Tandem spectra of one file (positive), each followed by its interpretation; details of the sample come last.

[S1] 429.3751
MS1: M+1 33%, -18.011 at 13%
81.0699:8[C6H9+] 95.0856:7[C7H11+] 121.0641:10 123.1192:6 131.0874:6 137.0600:9[C8H9O2+] 145.1014:10[C11H13+] 147.1174:8[C11H15+] 149.1345:11 151.0768:8[C9H11O2+] 157.1021:11[C12H13+] 159.1186:15 163.1125:12[C11H15O+] 165.0923:12[C10H13O2+] 175.1123:15[C12H15O+] 201.1278:6[C14H17O+] 211.1498:8[C16H19+] 253.1968:8 368.3943:7 393.3554:13[C29H45+ loss of 2 H2O] 411.3641:16[C29H47O+ loss of H2O] 429.3746:100[precursor]
Call: Ion C29H49O2+, likely [M+H]+ of C29H48O2; structure open. Likely class: Steroids and steroid derivatives. Estimated probability 0.85. Observed at 500 s.
Chance of each structure for C29H48O2 [M+H]+: CCC(CCC(C)C1CCC2C3C(=O)C=C4CC(O)CCC4(C)C3CCC12C)C(C)C, p=0.23 | 6alpha-hydroxystigmast-4-en-3-one, CCC(CCC(C)C1CCC2C3CC(O)C4=CC(=O)CCC4(C)C3CCC12C)C(C)C, p=0.10 | CCC(CCC(C)C1CCC2C3C(C=O)=C4CC(O)CCC4(C)C3CCC12C)C(C)C, p=0.05 | other, p=0.62

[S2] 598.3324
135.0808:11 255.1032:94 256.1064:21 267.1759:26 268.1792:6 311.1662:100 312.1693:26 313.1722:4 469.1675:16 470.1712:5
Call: Formula candidates: C34H49NO6P+, score 0.12. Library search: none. The spectrum may be mixed. Observed at 500 s.

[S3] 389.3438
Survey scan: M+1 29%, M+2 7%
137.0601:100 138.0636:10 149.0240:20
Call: Formula candidates: C26H45O2+, score 0.66. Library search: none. Observed at 501 s.

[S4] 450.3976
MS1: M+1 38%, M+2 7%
137.0601:100[C8H9O2+] 138.0635:10 389.3440:22[C26H45O2+ loss of C2H7NO] 390.3472:7
Call: The ion is C28H52NO3+. A better scan would help confirm this. Estimated probability 0.91. Observed at 501 s.

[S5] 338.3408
79.0539:26[C6H7+] 81.0696:42[C6H9+] 83.0853:47[C6H11+] 91.0540:33[C7H7+] 93.0699:68[C7H9+] 95.0858:68[C7H11+] 97.0649:28[C6H9O+] 97.1011:58[C7H13+] 107.0858:55[C8H11+] 109.1016:47[C8H13+] 111.0803:43[C7H11O+] 111.1172:21[C8H15+] 114.0916:24[C6H12NO+] 121.1013:84[C9H13+] 123.1176:23[C9H15+] 125.0970:23[C8H13O+] 135.1174:100[C10H15+] 149.1330:70[C11H17+] 163.1489:40[C12H19+] 303.3063:24[C22H39+ loss of H2O + NH3] 321.3168:25[C22H41O+ loss of NH3] 338.3435:25[precursor]
Call: A weak lead: FA 22:1 amide, C22H43NO, [M+H]+. Estimated probability 0.53. The spectrum may be mixed. Observed at 502 s.

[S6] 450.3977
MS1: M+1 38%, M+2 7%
137.0601:100[C8H9O2+] 138.0634:9 389.3438:20[C26H45O2+ loss of C2H7NO] 390.3472:6
Call: The ion is C28H52NO3+. A better scan would help confirm this. Estimated probability 0.91. Observed at 503 s.

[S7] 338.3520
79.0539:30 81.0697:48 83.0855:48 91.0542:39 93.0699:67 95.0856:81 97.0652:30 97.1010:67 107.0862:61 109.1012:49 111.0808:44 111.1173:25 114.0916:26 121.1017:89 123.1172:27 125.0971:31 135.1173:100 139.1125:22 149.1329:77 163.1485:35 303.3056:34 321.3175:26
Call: By mass alone: 135.1173 C10H15+, 125.0971 C8H13O+, 123.1172 C9H15+, 121.1017 C9H13+, 111.1173 C8H15+, 109.1012 C8H13+, 107.0862 C8H11+, 97.1010 C7H13+, 95.0856 C7H11+, 93.0699 C7H9+, 91.0542 C7H7+, 83.0855 C6H11+, 81.0697 C6H9+, 79.0539 C6H7+. No confident formula. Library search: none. The spectrum may be mixed. Observed at 504 s.

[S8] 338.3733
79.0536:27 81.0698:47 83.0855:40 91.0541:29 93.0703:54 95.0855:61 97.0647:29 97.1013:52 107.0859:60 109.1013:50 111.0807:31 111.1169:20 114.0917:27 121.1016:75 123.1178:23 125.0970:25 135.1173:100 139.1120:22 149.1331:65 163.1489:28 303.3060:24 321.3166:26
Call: By mass alone: 135.1173 C10H15+, 125.0970 C8H13O+, 123.1178 C9H15+, 121.1016 C9H13+, 111.1169 C8H15+, 109.1013 C8H13+, 107.0859 C8H11+, 97.1013 C7H13+, 95.0855 C7H11+, 93.0703 C7H9+, 91.0541 C7H7+, 83.0855 C6H11+, 81.0698 C6H9+. No confident formula. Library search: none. The spectrum may be mixed. Observed at 505 s.

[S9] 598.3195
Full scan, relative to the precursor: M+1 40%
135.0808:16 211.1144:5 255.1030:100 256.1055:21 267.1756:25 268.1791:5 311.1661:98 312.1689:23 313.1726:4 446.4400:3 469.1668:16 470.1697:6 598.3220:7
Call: Formula candidates: C29H50N3O6P2+, score 0.08. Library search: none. Observed at 506 s.

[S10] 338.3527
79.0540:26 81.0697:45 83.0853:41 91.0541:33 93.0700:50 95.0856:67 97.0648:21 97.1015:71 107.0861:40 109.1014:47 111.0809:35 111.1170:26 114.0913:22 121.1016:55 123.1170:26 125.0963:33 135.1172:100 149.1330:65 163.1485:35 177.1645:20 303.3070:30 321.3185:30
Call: By mass alone: 135.1172 C10H15+, 123.1170 C9H15+, 121.1016 C9H13+, 111.1170 C8H15+, 109.1014 C8H13+, 107.0861 C8H11+, 97.1015 C7H13+, 95.0856 C7H11+, 93.0700 C7H9+, 91.0541 C7H7+, 83.0853 C6H11+, 81.0697 C6H9+, 79.0540 C6H7+. No confident formula. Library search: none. The spectrum may be mixed. Observed at 506 s.

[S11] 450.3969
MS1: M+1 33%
137.0600:100[C8H9O2+] 138.0637:10 389.3435:19[C26H45O2+ loss of C2H7NO] 390.3471:7
Call: The ion is C28H52NO3+. A better scan would help confirm this. Estimated probability 0.91. Observed at 506 s.

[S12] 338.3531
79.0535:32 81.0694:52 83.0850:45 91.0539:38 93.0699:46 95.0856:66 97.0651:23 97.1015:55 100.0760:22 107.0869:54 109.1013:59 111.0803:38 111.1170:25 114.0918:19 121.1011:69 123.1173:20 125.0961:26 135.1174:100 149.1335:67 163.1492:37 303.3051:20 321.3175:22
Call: By mass alone: 135.1174 C10H15+, 123.1173 C9H15+, 121.1011 C9H13+, 111.1170 C8H15+, 109.1013 C8H13+, 107.0869 C8H11+, 97.1015 C7H13+, 95.0856 C7H11+, 93.0699 C7H9+, 91.0539 C7H7+, 83.0850 C6H11+. No confident formula. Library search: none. The spectrum may be mixed. Observed at 507 s.

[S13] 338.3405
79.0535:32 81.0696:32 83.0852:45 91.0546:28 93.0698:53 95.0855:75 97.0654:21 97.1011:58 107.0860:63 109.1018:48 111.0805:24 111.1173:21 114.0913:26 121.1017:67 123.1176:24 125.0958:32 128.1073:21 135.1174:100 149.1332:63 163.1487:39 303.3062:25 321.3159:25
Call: By mass alone: 135.1174 C10H15+, 123.1176 C9H15+, 121.1017 C9H13+, 111.1173 C8H15+, 109.1018 C8H13+, 107.0860 C8H11+, 97.1011 C7H13+, 95.0855 C7H11+, 93.0698 C7H9+, 91.0546 C7H7+, 83.0852 C6H11+, 81.0696 C6H9+. No confident formula. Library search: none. The spectrum may be mixed. Observed at 508 s.

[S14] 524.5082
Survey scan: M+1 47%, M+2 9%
83.0854:1[C6H11+] 95.0849:2[C7H11+] 109.1018:3[C8H13+] 142.0286:2 252.2696:4[C17H34N+] 254.2468:1 266.2864:1[C18H36N+] 270.2813:4[C17H36NO+] 271.2823:1 294.2813:9[C19H36NO+] 295.2833:2 312.2570:1 312.2914:24[C19H38NO2+] 313.2937:6 326.3097:5 327.3115:1 488.4842:1[C33H62NO+ loss of 2 H2O] 489.4896:1 506.4965:13[C33H64NO2+ loss of H2O] 507.4995:5 508.5144:1 524.5072:100[precursor]
Call: Ion C33H66NO3+, likely [M+H-H2O]+ of C33H67NO4; structure open. Estimated probability 0.83. Observed at 508 s.

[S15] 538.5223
95.0854:2[C7H11+] 109.1011:2[C8H13+] 142.0269:9 155.0102:2 252.2701:3[C17H34N+] 266.2874:2 270.2802:2[C17H36NO+] 284.2958:1 294.2812:4[C19H36NO+] 307.2843:2 308.2968:5[C20H38NO+] 312.2911:14[C19H38NO2+] 313.2946:3 326.3074:14[C20H40NO2+] 327.3115:4 366.3761:3[C24H48NO+] 397.3702:35[C25H49O3+] 398.3730:10 399.3772:2 520.5117:12[C34H66NO2+ loss of H2O] 521.5173:5 538.5226:100[precursor]
Call: Likely the lipid Cer 34:0;O3 (C34H69NO4, [M+H-H2O]+). Estimated probability 0.81. The spectrum may be mixed. Observed at 508 s.

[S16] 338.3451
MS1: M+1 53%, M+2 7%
79.0537:32[C6H7+] 81.0696:36[C6H9+] 83.0848:57[C6H11+] 91.0544:47[C7H7+] 93.0698:44[C7H9+] 95.0857:83[C7H11+] 97.0652:29[C6H9O+] 97.1018:46[C7H13+] 107.0862:41[C8H11+] 109.1014:46[C8H13+] 111.0812:33[C7H11O+] 114.0918:26[C6H12NO+] 121.1015:81[C9H13+] 123.1170:22[C9H15+] 125.0980:30 128.1078:17[C7H14NO+] 135.1168:100[C10H15+] 149.1324:47[C11H17+] 163.1487:32[C12H19+] 303.3056:19[C22H39+ loss of H2O + NH3] 321.3181:18[C22H41O+ loss of NH3] 338.3440:26[precursor]
Call: Ion C22H44NO+, likely [M+H]+ of C22H43NO; structure open. Estimated probability 0.95. Observed at 509 s.

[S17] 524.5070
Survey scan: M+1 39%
81.0692:2[C6H9+] 93.0698:1[C7H9+] 95.0853:3[C7H11+] 123.1163:2[C9H15+] 137.0596:1[C8H9O2+] 184.0726:2 252.2699:4[C17H34N+] 253.2742:2 266.2857:1[C18H36N+] 270.2802:3[C17H36NO+] 284.2981:1 294.2798:9[C19H36NO+] 295.2817:2 308.2981:1 312.2915:26[C19H38NO2+] 313.2933:5 326.3052:4[C20H40NO2+] 327.3140:1 506.4961:15[C33H64NO2+ loss of H2O] 507.4980:6 508.5089:2 524.5072:100[precursor]
Call: Ion C33H66NO3+, likely [M+H-H2O]+ of C33H67NO4; structure open. Estimated probability 0.82. Observed at 509 s.

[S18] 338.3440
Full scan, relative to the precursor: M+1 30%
79.0543:34[C6H7+] 81.0702:75[C6H9+] 83.0863:58[C6H11+] 91.0550:63[C7H7+] 93.0697:54[C7H9+] 95.0859:100[C7H11+] 97.0646:28[C6H9O+] 97.1009:42[C7H13+] 105.0718:31 107.0859:44[C8H11+] 109.1012:60[C8H13+] 111.0809:24[C7H11O+] 114.0917:17[C6H12NO+] 121.1014:81[C9H13+] 125.0969:21[C8H13O+] 133.1012:21[C10H13+] 135.1179:73[C10H15+] 136.1198:17 149.1320:56[C11H17+] 163.1481:18[C12H19+] 191.1806:19 338.3451:19[precursor]
Call: Ion C22H44NO+, likely [M+H]+ of C22H43NO; structure open. Estimated probability 0.89. Observed at 511 s.

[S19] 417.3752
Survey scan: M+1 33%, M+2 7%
137.0601:100[C8H9O2+] 138.0636:9
Call: Tentative composition C28H49O2+. Estimated probability 0.67. Observed at 511 s.

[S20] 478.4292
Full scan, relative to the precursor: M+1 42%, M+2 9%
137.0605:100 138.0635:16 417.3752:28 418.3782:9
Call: Formula candidates: C30H56NO3+, score 0.80. The first would be C30H55NO3 as [M+H]+. Under C30H56NO3+: main product ions: 417.3752 C28H49O2+, 137.0605 C8H9O2+. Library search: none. Observed at 512 s.

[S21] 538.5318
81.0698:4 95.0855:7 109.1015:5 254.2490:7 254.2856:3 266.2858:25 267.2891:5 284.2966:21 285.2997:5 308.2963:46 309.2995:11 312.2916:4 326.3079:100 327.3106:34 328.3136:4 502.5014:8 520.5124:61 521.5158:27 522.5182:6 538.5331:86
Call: By mass alone: 109.1015 C8H13+, 95.0855 C7H11+. No confident formula. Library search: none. The spectrum may be mixed. Observed at 513 s.

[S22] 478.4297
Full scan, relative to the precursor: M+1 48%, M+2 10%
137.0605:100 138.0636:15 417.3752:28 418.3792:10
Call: Formula candidates: C30H56NO3+, score 0.68. The first would be C30H55NO3 as [M+H]+. Under C30H56NO3+: assigned ions: 417.3752 C28H49O2+, 137.0605 C8H9O2+. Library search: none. Observed at 514 s.
